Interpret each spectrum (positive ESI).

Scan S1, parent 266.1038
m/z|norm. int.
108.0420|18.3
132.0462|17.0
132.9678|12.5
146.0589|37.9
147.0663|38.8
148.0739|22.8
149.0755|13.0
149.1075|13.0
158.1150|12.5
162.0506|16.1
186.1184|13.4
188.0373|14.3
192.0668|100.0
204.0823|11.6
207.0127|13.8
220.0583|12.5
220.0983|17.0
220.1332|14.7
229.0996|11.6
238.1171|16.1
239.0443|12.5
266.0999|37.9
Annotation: Likely formula C13H15NO5 ([M+H]+, ion C13H16NO5+). RT 235 s.

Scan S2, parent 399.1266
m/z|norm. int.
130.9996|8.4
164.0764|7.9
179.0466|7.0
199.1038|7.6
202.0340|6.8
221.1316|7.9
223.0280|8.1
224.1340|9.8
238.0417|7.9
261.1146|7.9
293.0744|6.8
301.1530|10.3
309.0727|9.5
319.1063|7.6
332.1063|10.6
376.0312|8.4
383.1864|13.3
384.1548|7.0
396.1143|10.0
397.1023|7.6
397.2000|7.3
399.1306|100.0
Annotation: The ion is C17H20N4NaO6+. Another ion of the same compound would help confirm this. RT 223 s.

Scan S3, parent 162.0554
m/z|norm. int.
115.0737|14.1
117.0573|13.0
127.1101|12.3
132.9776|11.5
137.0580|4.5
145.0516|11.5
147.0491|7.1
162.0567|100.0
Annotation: Best ion formula, uncertain: C9H8NO2+. RT 217 s.

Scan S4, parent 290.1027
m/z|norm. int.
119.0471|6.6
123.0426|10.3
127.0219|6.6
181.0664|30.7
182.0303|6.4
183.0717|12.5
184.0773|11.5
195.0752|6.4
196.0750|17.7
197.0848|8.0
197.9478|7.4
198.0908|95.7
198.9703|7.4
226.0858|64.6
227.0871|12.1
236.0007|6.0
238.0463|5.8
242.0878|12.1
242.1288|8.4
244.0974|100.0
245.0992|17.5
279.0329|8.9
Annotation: Likely formula C15H15NO5 ([M+H]+, ion C15H16NO5+). (p = 0.82). RT 231 s.
Peaks: 244.0974: C14H14NO3+ (CH2O2 lost); 226.0858: C14H12NO2+ (CH2O2 + H2O lost); 198.0908: C13H12NO+ (C2H4O4 lost); 196.0750: C13H10NO+ (C2H6O4 lost); 184.0773: C12H10NO+; 181.0664: C13H9O+

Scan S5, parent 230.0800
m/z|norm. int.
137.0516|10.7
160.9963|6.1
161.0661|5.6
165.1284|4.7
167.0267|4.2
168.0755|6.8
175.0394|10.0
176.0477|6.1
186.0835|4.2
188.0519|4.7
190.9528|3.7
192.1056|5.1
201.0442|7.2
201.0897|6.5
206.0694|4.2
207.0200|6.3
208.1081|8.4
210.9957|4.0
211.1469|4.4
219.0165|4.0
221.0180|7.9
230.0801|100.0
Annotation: The ion is C11H13NNaO3+. Another ion of the same compound would help confirm this. RT 237 s.

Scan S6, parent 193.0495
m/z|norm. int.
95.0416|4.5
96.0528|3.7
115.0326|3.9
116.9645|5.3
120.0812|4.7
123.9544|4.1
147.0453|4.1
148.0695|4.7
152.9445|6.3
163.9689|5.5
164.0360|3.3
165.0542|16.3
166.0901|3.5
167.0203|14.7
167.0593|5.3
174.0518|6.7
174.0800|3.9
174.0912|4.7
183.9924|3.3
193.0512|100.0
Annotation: Losses from the precursor: CO to 165.0542. No confident formula. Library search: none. RT 219 s.

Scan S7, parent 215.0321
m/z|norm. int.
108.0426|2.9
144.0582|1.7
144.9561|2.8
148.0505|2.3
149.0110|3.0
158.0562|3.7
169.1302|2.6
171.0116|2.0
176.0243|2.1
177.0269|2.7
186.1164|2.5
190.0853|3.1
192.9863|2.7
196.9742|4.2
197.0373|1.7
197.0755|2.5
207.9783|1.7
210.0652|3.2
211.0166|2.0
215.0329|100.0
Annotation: Best ion formula, uncertain: C10H8NaO4+. Another ion of the same compound would help confirm this. RT 218 s.

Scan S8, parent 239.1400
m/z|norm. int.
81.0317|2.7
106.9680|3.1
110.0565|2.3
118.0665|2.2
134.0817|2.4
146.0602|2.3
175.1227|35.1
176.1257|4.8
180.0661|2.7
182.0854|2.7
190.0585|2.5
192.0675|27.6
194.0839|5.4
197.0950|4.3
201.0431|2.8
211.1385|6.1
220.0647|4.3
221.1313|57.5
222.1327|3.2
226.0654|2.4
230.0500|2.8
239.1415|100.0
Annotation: Best ion formula, uncertain: C12H19N2O3+. This scan alone may not settle the call. RT 213 s.

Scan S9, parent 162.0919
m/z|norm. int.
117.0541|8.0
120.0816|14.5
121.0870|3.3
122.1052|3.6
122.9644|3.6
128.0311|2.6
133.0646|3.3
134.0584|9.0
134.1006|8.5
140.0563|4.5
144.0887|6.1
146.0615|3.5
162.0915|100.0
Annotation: Likely formula C10H11NO ([M+H]+, ion C10H12NO+). RT 229 s.

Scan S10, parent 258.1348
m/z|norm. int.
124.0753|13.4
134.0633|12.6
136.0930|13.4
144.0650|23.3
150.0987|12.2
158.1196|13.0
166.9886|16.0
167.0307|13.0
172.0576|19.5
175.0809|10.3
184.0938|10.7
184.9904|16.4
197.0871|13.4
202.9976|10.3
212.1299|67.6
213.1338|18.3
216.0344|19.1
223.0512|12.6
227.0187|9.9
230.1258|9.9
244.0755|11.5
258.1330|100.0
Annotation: Best ion formula, uncertain: C12H20NO5+. RT 215 s.

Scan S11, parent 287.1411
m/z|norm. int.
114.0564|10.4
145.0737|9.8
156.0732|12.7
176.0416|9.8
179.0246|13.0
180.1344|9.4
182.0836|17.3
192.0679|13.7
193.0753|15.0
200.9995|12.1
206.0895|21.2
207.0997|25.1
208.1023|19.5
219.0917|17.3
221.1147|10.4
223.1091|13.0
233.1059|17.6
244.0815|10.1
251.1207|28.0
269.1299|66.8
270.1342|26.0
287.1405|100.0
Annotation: Best ion formula, uncertain: C16H19N2O3+. This scan alone may not settle the call. RT 218 s.

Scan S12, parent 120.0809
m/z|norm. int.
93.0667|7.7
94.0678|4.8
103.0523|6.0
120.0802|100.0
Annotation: The ion is C8H10N+. Possibly formed in the source. RT 238 s.

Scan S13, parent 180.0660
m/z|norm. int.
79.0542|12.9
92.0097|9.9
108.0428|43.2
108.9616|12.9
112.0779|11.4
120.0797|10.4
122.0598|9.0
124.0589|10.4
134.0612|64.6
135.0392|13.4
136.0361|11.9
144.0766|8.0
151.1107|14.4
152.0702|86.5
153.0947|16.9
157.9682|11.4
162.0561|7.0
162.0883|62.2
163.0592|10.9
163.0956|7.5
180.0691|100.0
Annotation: Losses from the precursor: CO to 152.0702, CH2O2 to 134.0612. Fragments with one fitting formula: 79.0542 C6H7+. No confident formula. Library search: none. RT 227 s.

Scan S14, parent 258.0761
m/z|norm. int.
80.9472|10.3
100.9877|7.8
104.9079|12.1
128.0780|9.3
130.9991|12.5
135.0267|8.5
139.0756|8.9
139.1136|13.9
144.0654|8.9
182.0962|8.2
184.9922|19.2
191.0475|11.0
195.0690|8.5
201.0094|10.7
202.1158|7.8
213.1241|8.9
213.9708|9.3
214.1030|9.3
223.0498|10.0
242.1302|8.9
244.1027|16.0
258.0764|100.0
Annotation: Best ion formula, uncertain: C14H12NO4+. The call may need more than this one scan. RT 229 s.

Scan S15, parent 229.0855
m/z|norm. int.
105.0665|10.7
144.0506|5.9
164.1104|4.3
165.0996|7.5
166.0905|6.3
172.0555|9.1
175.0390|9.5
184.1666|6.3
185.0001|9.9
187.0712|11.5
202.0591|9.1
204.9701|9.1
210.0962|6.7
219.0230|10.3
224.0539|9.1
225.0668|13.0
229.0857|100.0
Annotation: Best ion formula, uncertain: C14H13O3+. This scan alone may not settle the call. RT 226 s.

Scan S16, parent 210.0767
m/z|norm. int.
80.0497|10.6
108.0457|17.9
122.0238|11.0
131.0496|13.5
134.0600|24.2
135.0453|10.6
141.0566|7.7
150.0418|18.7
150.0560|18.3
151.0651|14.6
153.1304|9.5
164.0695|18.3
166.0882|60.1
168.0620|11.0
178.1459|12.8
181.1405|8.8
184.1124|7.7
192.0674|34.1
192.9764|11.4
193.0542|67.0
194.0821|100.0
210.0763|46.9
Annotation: Likely formula C10H11NO4 ([M+H]+, ion C10H12NO4+). RT 215 s.

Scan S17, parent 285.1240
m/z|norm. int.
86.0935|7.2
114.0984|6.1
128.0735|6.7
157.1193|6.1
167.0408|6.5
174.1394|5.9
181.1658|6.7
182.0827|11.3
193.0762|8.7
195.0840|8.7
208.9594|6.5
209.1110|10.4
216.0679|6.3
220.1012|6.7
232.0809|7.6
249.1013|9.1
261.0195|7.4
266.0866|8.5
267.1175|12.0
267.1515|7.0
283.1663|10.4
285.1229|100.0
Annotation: Best ion formula, uncertain: C16H17N2O3+. RT 215 s.

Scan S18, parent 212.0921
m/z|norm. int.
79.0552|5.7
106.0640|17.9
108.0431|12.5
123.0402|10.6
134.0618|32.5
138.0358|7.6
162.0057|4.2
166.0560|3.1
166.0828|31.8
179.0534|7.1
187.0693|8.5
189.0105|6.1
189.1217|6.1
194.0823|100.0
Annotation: Likely formula C10H13NO4 ([M+H]+, ion C10H14NO4+). (p = 0.88). RT 216 s.
Peaks: 194.0823: C10H12NO3+ (H2O lost); 79.0552: C6H7+
Chance of each structure for C10H13NO4 [M+H]+: Makomotine D, COC(=O)C(C)n1c(C=O)ccc1CO (7%); CJ-14, COC(=O)c1ccc(C(O)C(C)O)cn1 (3%); other (90%)

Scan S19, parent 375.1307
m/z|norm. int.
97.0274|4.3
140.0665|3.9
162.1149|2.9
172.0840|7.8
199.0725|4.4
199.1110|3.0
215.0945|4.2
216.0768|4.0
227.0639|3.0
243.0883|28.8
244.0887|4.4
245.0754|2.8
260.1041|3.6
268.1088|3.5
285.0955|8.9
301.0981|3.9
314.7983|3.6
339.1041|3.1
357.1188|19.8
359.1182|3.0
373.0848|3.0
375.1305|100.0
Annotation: Likely formula C17H18N4O6 ([M+H]+, ion C17H19N4O6+). (p = 0.83). RT 229 s.
Peaks: 375.1305: C17H19N4O6+ precursor; 357.1188: C17H17N4O5+ (H2O lost); 285.0955: C11H15N3O6+•; 268.1088: C15H14N3O2+; 260.1041: C13H14N3O3+; 245.0754: C9H13N2O6+; 243.0883: C12H11N4O2+; 216.0768: C11H10N3O2+; 199.0725: C8H11N2O4+
Chance of each structure for C17H18N4O6 [M+H]+: Vitamin B2 aldehyde, Cc1cc2nc3c(=O)[nH]c(=O)nc-3n(CC(O)C(O)C(O)C=O)c2cc1C (25%); Cc1cc2nc3c(=O)[nH]c(=O)nc-3n(CC3OC(O)C(O)C3O)c2cc1C (12%); Cc1cc2nc3c(=O)[nH]c(=O)nc-3n(CC(O)C(O)C(=O)CO)c2cc1C (6%); Cc1cc2nc3c(=O)[nH]c(=O)nc-3n(C3OC(CO)C(O)C3O)c2cc1C (4%); other (53%)

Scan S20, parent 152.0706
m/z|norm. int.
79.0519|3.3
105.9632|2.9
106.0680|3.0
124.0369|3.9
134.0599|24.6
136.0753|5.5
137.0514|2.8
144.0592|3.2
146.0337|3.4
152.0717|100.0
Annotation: The ion is C8H10NO2+. This scan alone may not settle the call. RT 222 s.

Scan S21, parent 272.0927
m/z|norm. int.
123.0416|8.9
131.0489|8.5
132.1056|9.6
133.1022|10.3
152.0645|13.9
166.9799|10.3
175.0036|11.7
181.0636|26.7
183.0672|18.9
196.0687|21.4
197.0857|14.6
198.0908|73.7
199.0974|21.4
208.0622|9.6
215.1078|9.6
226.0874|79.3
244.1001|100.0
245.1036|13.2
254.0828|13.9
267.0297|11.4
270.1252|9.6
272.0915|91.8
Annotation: Likely formula C15H13NO4 ([M+H]+, ion C15H14NO4+). RT 230 s.

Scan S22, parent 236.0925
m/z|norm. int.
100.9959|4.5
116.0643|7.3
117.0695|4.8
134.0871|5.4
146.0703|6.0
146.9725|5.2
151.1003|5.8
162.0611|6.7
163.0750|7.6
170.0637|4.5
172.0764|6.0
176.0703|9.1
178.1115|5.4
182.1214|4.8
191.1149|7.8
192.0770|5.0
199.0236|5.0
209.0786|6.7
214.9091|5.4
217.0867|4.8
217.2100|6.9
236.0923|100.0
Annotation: Best ion formula, uncertain: C12H14NO4+. RT 232 s.

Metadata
Species: Mus musculus
MS platform: maXis
Treatment: saline, no Streptococcus
Material: liver
Title: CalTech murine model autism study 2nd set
